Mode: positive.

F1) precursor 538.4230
x: 86.0963 rel_int: 22 label: C5H12N+
x: 98.9838 rel_int: 3
x: 104.1068 rel_int: 100 label: C5H14NO+
x: 105.1107 rel_int: 4
x: 124.9991 rel_int: 22 label: C2H6O4P+
x: 166.0632 rel_int: 4
x: 184.0733 rel_int: 43 label: C5H15NO4P+
x: 538.4219 rel_int: 69 label: C28H61NO6P+ (precursor)
Annotation: Likely formula C28H60NO6P ([M+H]+, ion C28H61NO6P+). Class: Glycerophospholipids. Confidence 0.88. Observed at 990 s.

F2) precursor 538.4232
x: 86.0961 rel_int: 18 label: C5H12N+
x: 104.1068 rel_int: 100 label: C5H14NO+
x: 105.1102 rel_int: 6
x: 124.9998 rel_int: 19 label: C2H6O4P+
x: 166.0634 rel_int: 5 label: C5H13NO3P+
x: 184.0727 rel_int: 49 label: C5H15NO4P+
x: 538.4202 rel_int: 71 label: C28H61NO6P+ (precursor)
Annotation: Likely formula C28H60NO6P ([M+H]+, ion C28H61NO6P+). Class: Glycerophospholipids. Confidence 0.87. Observed at 992 s.

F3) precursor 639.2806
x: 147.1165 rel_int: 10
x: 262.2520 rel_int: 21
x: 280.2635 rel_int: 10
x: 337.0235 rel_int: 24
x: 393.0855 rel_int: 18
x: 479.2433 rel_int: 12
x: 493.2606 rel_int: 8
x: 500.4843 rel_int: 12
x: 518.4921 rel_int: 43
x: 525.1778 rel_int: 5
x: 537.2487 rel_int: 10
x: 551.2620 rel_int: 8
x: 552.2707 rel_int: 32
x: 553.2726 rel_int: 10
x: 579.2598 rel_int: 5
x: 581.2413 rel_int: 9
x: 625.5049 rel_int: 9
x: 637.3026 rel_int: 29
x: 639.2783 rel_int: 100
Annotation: Losses from the precursor: C2H4O2 to 579.2598. Small ions: 147.1165 C11H15+. No formula scored well. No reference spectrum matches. Observed at 992 s.

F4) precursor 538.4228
x: 86.0963 rel_int: 17 label: C5H12N+
x: 104.1066 rel_int: 100 label: C5H14NO+
x: 124.9996 rel_int: 17 label: C2H6O4P+
x: 166.0632 rel_int: 4 label: C5H13NO3P+
x: 184.0733 rel_int: 41 label: C5H15NO4P+
x: 538.4200 rel_int: 66 label: C28H61NO6P+ (precursor)
Annotation: Likely formula C28H60NO6P ([M+H]+, ion C28H61NO6P+). Class: Glycerophospholipids. Confidence 0.87. Observed at 993 s.

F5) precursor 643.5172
x: 67.0543 rel_int: 4 label: C5H7+
x: 69.0695 rel_int: 4
x: 79.0538 rel_int: 7 label: C6H7+
x: 81.0699 rel_int: 9 label: C6H9+
x: 83.0853 rel_int: 7 label: C6H11+
x: 91.0540 rel_int: 3
x: 93.0695 rel_int: 4 label: C7H9+
x: 94.0651 rel_int: 5 label: C6H8N+
x: 95.0851 rel_int: 12 label: C7H11+
x: 96.0814 rel_int: 4
x: 97.1009 rel_int: 8 label: C7H13+
x: 104.1070 rel_int: 12 label: C5H14NO+
x: 105.0695 rel_int: 4
x: 107.0856 rel_int: 4
x: 109.1012 rel_int: 6 label: C8H13+
x: 111.1168 rel_int: 4
x: 119.0855 rel_int: 8 label: C9H11+
x: 121.1020 rel_int: 5 label: C9H13+
x: 126.0316 rel_int: 5 label: C2H9NO3P+
x: 133.1012 rel_int: 6 label: C10H13+
x: 256.2646 rel_int: 5
x: 262.2527 rel_int: 76 label: C18H32N+
x: 263.2570 rel_int: 13
x: 264.2688 rel_int: 9 label: C18H34N+
x: 280.2637 rel_int: 31 label: C18H34NO+
x: 281.2679 rel_int: 6
x: 334.3120 rel_int: 5
x: 500.4830 rel_int: 31 label: C34H62NO+
x: 501.4852 rel_int: 11
x: 502.4966 rel_int: 4 label: C34H64NO+
x: 518.4919 rel_int: 100 label: C34H64NO2+
x: 519.4956 rel_int: 38
x: 520.5042 rel_int: 13
x: 625.5047 rel_int: 20 label: C36H70N2O4P+ loss of H2O
x: 626.5089 rel_int: 6
x: 643.5148 rel_int: 22 label: C36H72N2O5P+ (precursor)
Annotation: [M+H]+ of C36H71N2O5P; a weak lead is CCCCCCCCCC=CCCC=CC(O)C(COP(=O)(O)CCN)NC(=O)CCCCCCCCCCCCCCC or something close to it. Confidence 0.65. Observed at 994 s.
Chance of each structure for C36H71N2O5P [M+H]+: CCCCCCCCCC=CCCC=CC(O)C(COP(=O)(O)CCN)NC(=O)CCCCCCCCCCCCCCC 0.65; not listed 0.35

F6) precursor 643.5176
x: 67.0537 rel_int: 3
x: 79.0543 rel_int: 6 label: C6H7+
x: 81.0694 rel_int: 7 label: C6H9+
x: 83.0852 rel_int: 6 label: C6H11+
x: 91.0538 rel_int: 5 label: C7H7+
x: 93.0701 rel_int: 5 label: C7H9+
x: 94.0650 rel_int: 5 label: C6H8N+
x: 95.0853 rel_int: 13 label: C7H11+
x: 96.0802 rel_int: 5 label: C6H10N+
x: 97.1011 rel_int: 8 label: C7H13+
x: 104.1072 rel_int: 8 label: C5H14NO+
x: 105.0690 rel_int: 4
x: 109.1008 rel_int: 8 label: C8H13+
x: 119.0850 rel_int: 7 label: C9H11+
x: 123.1167 rel_int: 3
x: 126.0313 rel_int: 6 label: C2H9NO3P+
x: 133.1013 rel_int: 5 label: C10H13+
x: 245.2252 rel_int: 3
x: 256.2637 rel_int: 6 label: C16H34NO+
x: 262.2524 rel_int: 69 label: C18H32N+
x: 263.2559 rel_int: 12
x: 264.2685 rel_int: 9 label: C18H34N+
x: 280.2637 rel_int: 33 label: C18H34NO+
x: 281.2659 rel_int: 6
x: 334.3102 rel_int: 5 label: C22H40NO+
x: 500.4834 rel_int: 29 label: C34H62NO+
x: 501.4858 rel_int: 10
x: 502.4975 rel_int: 4 label: C34H64NO+
x: 518.4915 rel_int: 100 label: C34H64NO2+
x: 519.4958 rel_int: 34
x: 520.5052 rel_int: 12
x: 625.5050 rel_int: 18 label: C36H70N2O4P+ loss of H2O
x: 626.5087 rel_int: 7
x: 643.5155 rel_int: 23 label: C36H72N2O5P+ (precursor)
Annotation: [M+H]+ of C36H71N2O5P; a weak lead is CCCCCCCCCC=CCCC=CC(O)C(COP(=O)(O)CCN)NC(=O)CCCCCCCCCCCCCCC or something close to it. Confidence 0.65. Observed at 996 s.
Chance of each structure for C36H71N2O5P [M+H]+: CCCCCCCCCC=CCCC=CC(O)C(COP(=O)(O)CCN)NC(=O)CCCCCCCCCCCCCCC 0.65; not listed 0.35

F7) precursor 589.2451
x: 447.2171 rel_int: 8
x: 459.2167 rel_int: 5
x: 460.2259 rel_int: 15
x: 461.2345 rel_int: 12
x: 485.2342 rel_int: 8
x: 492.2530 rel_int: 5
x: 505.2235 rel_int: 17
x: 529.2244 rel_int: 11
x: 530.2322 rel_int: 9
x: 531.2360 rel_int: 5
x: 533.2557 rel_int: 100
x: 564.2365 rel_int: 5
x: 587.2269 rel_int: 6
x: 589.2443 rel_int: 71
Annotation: Losses from the precursor: C2H4O2 to 529.2244. Ranked ion formulas (unconfirmed): C22H41N2O16+, score 0.59. If C22H41N2O16+: peaks explained: 533.2557 C20H41N2O14+, 529.2244 C20H37N2O14+, 505.2235 C18H37N2O14+, 485.2342 C19H37N2O12+, 461.2345 C17H37N2O12+, 459.2167 C17H35N2O12+, 447.2171 C16H35N2O12+. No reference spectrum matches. Observed at 996 s.

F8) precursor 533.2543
x: 262.2533 rel_int: 5
x: 286.0695 rel_int: 2
x: 471.2537 rel_int: 3 label: C32H31N4+ loss of CH2O3
x: 486.2062 rel_int: 2
x: 487.2478 rel_int: 4 label: C32H31N4O+ loss of CH2O2
x: 500.2208 rel_int: 10 label: C32H28N4O2+•
x: 501.2255 rel_int: 3
x: 505.2612 rel_int: 5 label: C32H33N4O2+ loss of CO
x: 515.2440 rel_int: 52 label: C33H31N4O2+ loss of H2O
x: 516.2467 rel_int: 15
x: 517.2498 rel_int: 2
x: 518.2334 rel_int: 2
x: 533.2532 rel_int: 100 label: C33H33N4O3+ (precursor)
Annotation: Likely formula C33H32N4O3 ([M+H]+, ion C33H33N4O3+). Class: Tetrapyrroles and derivatives. Confidence 0.78. Observed at 997 s.

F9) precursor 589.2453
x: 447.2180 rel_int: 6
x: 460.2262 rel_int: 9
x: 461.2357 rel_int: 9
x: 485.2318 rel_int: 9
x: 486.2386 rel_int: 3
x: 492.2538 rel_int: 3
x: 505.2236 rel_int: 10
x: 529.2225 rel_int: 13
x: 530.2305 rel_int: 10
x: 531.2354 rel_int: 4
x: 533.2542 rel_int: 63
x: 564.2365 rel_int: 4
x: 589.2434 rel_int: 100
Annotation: Losses from the precursor: C2H4O2 to 529.2225. Ranked ion formulas (unconfirmed): C30H36F3N4O3S+, score 0.13. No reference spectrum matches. Observed at 998 s.

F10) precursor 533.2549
x: 262.2535 rel_int: 4
x: 471.2549 rel_int: 4 label: C32H31N4+ loss of CH2O3
x: 477.2653 rel_int: 2
x: 486.2083 rel_int: 3
x: 487.2513 rel_int: 4
x: 500.2211 rel_int: 12 label: C32H28N4O2+•
x: 501.2254 rel_int: 5
x: 505.2603 rel_int: 7 label: C32H33N4O2+ loss of CO
x: 506.2610 rel_int: 2
x: 515.2445 rel_int: 64 label: C33H31N4O2+ loss of H2O
x: 516.2482 rel_int: 20
x: 517.2508 rel_int: 3
x: 518.2324 rel_int: 3
x: 533.2540 rel_int: 100 label: C33H33N4O3+ (precursor)
Annotation: Likely formula C33H32N4O3 ([M+H]+, ion C33H33N4O3+). Class: Tetrapyrroles and derivatives. Confidence 0.78. Observed at 998 s.

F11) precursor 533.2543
x: 262.2525 rel_int: 3
x: 471.2539 rel_int: 4 label: C32H31N4+ loss of CH2O3
x: 477.2628 rel_int: 2
x: 486.2046 rel_int: 4
x: 487.2492 rel_int: 5 label: C32H31N4O+ loss of CH2O2
x: 489.2334 rel_int: 2
x: 489.2630 rel_int: 2
x: 500.2220 rel_int: 12 label: C32H28N4O2+•
x: 501.2260 rel_int: 7
x: 505.2600 rel_int: 8 label: C32H33N4O2+ loss of CO
x: 506.2653 rel_int: 3
x: 515.2440 rel_int: 68 label: C33H31N4O2+ loss of H2O
x: 516.2474 rel_int: 22
x: 517.2516 rel_int: 3
x: 518.2321 rel_int: 3
x: 533.2538 rel_int: 100 label: C33H33N4O3+ (precursor)
Annotation: Likely formula C33H32N4O3 ([M+H]+, ion C33H33N4O3+). Class: Tetrapyrroles and derivatives. Confidence 0.77. Observed at 1000 s.

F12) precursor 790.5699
x: 86.0965 rel_int: 6 label: C5H12N+
x: 124.9994 rel_int: 3
x: 146.9817 rel_int: 7 label: C2H5NaO4P+
x: 184.0734 rel_int: 100
x: 185.0766 rel_int: 4
x: 790.5707 rel_int: 11 label: C44H82NNaO7P+ (precursor)
Annotation: Best ion formula, uncertain: C44H82NNaO7P+. Class: Glycerophospholipids. Confidence 0.74. Observed at 1001 s.

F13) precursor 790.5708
x: 86.0963 rel_int: 6 label: C5H12N+
x: 146.9815 rel_int: 7 label: C2H5NaO4P+
x: 184.0731 rel_int: 100
x: 185.0769 rel_int: 4
x: 790.5690 rel_int: 11 label: C44H82NNaO7P+ (precursor)
Annotation: Best ion formula, uncertain: C44H82NNaO7P+. Class: Glycerophospholipids. Confidence 0.74. Observed at 1002 s.

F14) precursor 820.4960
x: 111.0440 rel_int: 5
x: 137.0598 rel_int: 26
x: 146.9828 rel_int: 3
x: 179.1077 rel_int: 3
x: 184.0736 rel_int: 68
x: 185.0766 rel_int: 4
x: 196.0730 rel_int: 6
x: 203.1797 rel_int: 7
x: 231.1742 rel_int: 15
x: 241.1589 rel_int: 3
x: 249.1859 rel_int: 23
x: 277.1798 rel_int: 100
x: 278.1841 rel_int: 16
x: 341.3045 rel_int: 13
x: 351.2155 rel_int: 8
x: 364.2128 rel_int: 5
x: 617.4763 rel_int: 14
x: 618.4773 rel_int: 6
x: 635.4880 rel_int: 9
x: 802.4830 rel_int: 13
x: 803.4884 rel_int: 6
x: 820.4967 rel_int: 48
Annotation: Losses from the precursor: H2O to 802.4830. Small ions: 137.0598 C8H9O2+, 111.0440 C6H7O2+. No formula scored well. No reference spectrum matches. Observed at 1005 s.

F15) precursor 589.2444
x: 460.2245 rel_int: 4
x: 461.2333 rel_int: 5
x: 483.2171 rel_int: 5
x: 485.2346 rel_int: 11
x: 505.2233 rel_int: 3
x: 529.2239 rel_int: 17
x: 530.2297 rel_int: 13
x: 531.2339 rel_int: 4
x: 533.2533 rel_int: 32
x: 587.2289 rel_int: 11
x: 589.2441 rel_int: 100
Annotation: Losses from the precursor: C2H4O2 to 529.2239. Ranked ion formulas (unconfirmed): C22H41N2O16+, score 0.63. If C22H41N2O16+: assigned ions: 533.2533 C20H41N2O14+, 529.2239 C20H37N2O14+, 505.2233 C18H37N2O14+, 485.2346 C19H37N2O12+, 483.2171 C19H35N2O12+, 461.2333 C17H37N2O12+. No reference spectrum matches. Observed at 1005 s.

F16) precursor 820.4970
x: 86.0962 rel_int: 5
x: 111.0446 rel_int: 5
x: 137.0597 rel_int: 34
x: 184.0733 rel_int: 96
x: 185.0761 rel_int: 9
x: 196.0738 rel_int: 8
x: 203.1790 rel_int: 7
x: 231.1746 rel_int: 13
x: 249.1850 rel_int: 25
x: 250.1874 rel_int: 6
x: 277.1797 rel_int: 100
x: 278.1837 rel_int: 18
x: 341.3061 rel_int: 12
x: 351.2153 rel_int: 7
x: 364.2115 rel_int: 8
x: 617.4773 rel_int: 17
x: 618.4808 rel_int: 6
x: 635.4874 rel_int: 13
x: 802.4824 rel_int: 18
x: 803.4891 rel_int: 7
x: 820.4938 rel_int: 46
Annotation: Small ions: 111.0446 C6H7O2+, 86.0962 C5H12N+. No formula scored well. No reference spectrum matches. Observed at 1006 s.

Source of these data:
Sample origin: Orbicella faveolata
Instrument: impact II
Study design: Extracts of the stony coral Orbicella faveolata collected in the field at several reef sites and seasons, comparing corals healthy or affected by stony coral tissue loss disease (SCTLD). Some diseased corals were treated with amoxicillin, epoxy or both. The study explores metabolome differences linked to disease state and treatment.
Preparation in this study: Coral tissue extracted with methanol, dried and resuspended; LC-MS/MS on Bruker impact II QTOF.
Sample: time: Winter; treatment: amoxicillin; setting: Looe; material: coral tissue extract
Data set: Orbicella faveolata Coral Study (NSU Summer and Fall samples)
